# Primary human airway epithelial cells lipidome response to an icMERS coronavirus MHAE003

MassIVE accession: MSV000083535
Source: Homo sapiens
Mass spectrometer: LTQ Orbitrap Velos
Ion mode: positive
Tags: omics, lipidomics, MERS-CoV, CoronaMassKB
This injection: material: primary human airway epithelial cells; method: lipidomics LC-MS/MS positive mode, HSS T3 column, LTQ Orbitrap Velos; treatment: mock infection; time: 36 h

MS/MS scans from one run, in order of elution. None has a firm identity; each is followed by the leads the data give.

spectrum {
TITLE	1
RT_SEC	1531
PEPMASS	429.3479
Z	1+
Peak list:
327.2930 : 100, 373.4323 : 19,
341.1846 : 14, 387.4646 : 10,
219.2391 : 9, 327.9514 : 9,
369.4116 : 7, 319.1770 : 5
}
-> Tentative composition C27H45N2O2+. A better scan would help confirm this.

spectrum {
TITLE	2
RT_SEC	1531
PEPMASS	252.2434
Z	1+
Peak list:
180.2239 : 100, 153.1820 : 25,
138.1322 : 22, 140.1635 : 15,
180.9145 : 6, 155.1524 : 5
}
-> The ion is C15H30N3+. A better scan would help confirm this. Some main peaks are unassigned, so the spectrum may be mixed.

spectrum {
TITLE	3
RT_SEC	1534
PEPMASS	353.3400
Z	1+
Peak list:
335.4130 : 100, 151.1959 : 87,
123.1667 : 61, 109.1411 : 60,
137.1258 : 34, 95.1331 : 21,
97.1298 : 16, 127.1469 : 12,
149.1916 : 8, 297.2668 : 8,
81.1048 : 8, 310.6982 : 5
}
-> The ion is C23H45O2+. A better scan would help confirm this. Some main peaks are unassigned, so the spectrum may be mixed.
